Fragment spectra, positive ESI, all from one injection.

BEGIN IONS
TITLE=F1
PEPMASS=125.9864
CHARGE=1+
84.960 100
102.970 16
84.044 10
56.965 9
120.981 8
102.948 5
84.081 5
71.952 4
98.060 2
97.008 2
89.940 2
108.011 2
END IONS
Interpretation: Probably not a sample metabolite as such: calcium adduct ion, CaC3H4NO2+. RT 0.6 min.

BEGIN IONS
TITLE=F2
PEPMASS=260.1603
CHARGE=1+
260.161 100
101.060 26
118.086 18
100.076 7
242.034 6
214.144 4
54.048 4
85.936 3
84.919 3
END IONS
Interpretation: C11H22N3O4+; most likely C11H21N3O4 as [M+H]+. No structure assigned. RT 0.7 min.
Assigned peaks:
  260.161 = C11H22N3O4+ precursor
  118.086 = C5H12NO2+
  101.060 = C5H9O2+
  100.076 = C5H10NO+

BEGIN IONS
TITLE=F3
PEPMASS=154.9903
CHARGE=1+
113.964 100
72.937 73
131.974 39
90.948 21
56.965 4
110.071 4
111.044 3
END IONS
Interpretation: Reads as inorganic or metal-containing ion. RT 0.7 min.

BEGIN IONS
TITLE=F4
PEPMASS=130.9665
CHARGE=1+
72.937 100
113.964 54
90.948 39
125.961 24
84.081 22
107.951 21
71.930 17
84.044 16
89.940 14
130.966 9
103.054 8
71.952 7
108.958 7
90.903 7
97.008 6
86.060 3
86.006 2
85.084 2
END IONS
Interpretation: Reads as inorganic or metal-containing ion. RT 0.7 min.

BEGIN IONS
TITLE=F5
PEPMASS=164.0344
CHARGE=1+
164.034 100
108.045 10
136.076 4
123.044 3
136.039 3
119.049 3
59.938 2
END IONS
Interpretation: C8H6NO3+; most likely C8H5NO3 as [M+H]+. No structure assigned. RT 0.9 min.
Assigned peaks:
  164.034 = C8H6NO3+ precursor
  136.039 = C7H6NO2+ loss of CO
  108.045 = C6H6NO+ loss of C2O2

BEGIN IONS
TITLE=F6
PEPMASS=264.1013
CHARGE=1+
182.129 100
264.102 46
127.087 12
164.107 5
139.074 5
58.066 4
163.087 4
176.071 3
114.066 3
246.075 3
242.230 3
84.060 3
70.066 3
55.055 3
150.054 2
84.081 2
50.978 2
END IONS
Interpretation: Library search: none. Ranked ion formulas (unconfirmed): C9H18N3O4S+ (72% of fragment height). Low-mass fragments fit 127.087 C6H11N2O+. RT 0.6 min.

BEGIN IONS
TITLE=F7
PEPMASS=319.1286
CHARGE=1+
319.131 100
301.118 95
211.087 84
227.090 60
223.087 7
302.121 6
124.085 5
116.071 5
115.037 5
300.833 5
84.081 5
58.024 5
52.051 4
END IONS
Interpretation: C16H19N2O5+; most likely C16H18N2O5 as [M+H]+. No structure assigned. This scan alone may not settle the call. RT 0.7 min.
Assigned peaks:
  319.131 = C16H19N2O5+ precursor
  301.118 = C16H17N2O4+ loss of H2O
  223.087 = C14H11N2O+ loss of C2H8O4
  211.087 = C13H11N2O+
  116.071 = C5H10NO2+
  84.081 = C5H10N+
Possible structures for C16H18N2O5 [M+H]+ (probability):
  1-(9H-pyrido[3,4-b]indol-1-yl)pentane-1,2,3,4,5-pentol, OCC(O)C(O)C(O)C(O)c1nccc2c1[nH]c1ccccc12 (in silico) (8%)
  OCc1cc2c([nH]c3ccccc32)c(C(O)C(O)C(O)CO)n1 (4%)
  1-(1H-perimidin-2-yl)pentane-1,2,3,4,5-pentol, OCC(O)C(O)C(O)C(O)C1=Nc2cccc3cccc(c23)N1 (3%)
  something else (85%)

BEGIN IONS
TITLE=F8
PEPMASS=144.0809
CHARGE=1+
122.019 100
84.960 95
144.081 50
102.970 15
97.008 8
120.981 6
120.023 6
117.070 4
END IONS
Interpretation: Best ion formula, uncertain: C10H10N+. May be an in-source fragment. Much of the strong signal is not assigned to this ion. RT 0.9 min.

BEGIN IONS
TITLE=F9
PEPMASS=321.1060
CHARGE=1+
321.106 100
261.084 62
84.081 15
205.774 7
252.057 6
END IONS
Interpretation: Best ion formula, uncertain: C13H18N2NaO6+. This scan alone may not settle the call. RT 0.7 min.
Assigned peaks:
  321.106 = C13H18N2NaO6+ precursor
  261.084 = C11H14N2NaO4+ loss of C2H4O2
  84.081 = C5H10N+

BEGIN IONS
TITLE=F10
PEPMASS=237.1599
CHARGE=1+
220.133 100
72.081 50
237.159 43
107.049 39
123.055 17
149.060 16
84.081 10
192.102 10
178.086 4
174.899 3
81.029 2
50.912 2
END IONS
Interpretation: Tentatively N-(4-aminobutyl)-3-(4-hydroxyphenyl)propanimidic acid, NCCCCNC(=O)CCc1ccc(O)cc1 (C13H20N2O2, [M+H]+). RT 0.6 min.
Assigned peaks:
  237.159 = C13H21N2O2+ precursor
  220.133 = C13H18NO2+ loss of NH3
  192.102 = C11H14NO2+ loss of C2H7N
  149.060 = C9H9O2+ loss of C4H12N2
  123.055 = C6H7N2O+
  107.049 = C7H7O+
  84.081 = C5H10N+
  72.081 = C4H10N+
Possible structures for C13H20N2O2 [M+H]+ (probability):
  N-(4-aminobutyl)-3-(4-hydroxyphenyl)propanimidic acid, NCCCCNC(=O)CCc1ccc(O)cc1 (62%)
  N-(4-aminobutyl)-3-(2-hydroxyphenyl)propanamide, NCCCCNC(=O)CCc1ccccc1O (4%)
  something else (34%)

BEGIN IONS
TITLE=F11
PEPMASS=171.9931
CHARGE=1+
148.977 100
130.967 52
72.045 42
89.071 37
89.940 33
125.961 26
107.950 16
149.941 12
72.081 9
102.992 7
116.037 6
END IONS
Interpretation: Reads as inorganic or metal-containing ion. RT 0.9 min.

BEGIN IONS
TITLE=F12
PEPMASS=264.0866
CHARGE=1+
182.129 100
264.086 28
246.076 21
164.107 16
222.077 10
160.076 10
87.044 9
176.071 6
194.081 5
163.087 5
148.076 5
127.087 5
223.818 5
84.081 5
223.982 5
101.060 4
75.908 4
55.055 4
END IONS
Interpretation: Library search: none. No confident formula. Mass differences fit H2O to 246.076, C2H2O to 222.077. Low-mass fragments fit 87.044 C4H7O2+. RT 0.7 min.

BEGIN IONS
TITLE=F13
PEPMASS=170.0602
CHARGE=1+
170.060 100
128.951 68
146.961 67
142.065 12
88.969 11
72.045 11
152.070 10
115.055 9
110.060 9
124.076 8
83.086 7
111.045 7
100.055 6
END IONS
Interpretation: Composition C11H8NO+; not identified further. RT 0.9 min.

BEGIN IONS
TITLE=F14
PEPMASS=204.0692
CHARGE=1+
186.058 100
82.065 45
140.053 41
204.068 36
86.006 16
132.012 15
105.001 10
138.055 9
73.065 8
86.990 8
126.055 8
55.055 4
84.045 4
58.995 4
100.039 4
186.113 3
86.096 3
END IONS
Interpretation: C8H14NO3S+; most likely C8H13NO3S as [M+H]+. No structure assigned. This scan alone may not settle the call. RT 0.7 min.
Assigned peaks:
  204.068 = C8H14NO3S+ precursor
  186.058 = C8H12NO2S+ loss of H2O
  140.053 = C7H10NS+ loss of CH2O2 + H2O
  138.055 = C7H8NO2+ loss of CH6OS
  132.012 = C4H6NO2S+ loss of C4H8O
  126.055 = C6H8NO2+ loss of C2H6OS
  105.001 = C3H5O2S+ loss of C5H9NO
  86.990 = C3H3OS+
  86.006 = C3H4NS+
  84.045 = C4H6NO+
  82.065 = C5H8N+
  73.065 = C4H9O+
  55.055 = C4H7+

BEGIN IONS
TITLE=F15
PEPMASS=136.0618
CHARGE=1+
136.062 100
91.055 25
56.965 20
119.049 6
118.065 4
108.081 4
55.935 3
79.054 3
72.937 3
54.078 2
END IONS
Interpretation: Best ion formula, uncertain: C5H6N5+. RT 0.9 min.

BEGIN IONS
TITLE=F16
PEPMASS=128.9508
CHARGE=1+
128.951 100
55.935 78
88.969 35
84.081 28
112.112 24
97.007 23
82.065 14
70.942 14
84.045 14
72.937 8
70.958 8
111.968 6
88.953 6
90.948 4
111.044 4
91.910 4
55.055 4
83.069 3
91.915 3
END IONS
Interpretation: Reads as inorganic or metal-containing ion. RT 0.8 min.

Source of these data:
Source: Mus musculus
Acquired on: Q Exactive
Time: day -1
Strain: C57BL/6N
Treatment: vehicle (borate-buffered saline)
Latitude and longitude as deposited: 40.10 N, 107.25 W
Setting: chronic disruption of rhythms
Social defeat: SD
Method: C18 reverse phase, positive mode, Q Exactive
Material: feces
Study: ONR Primary - Stool
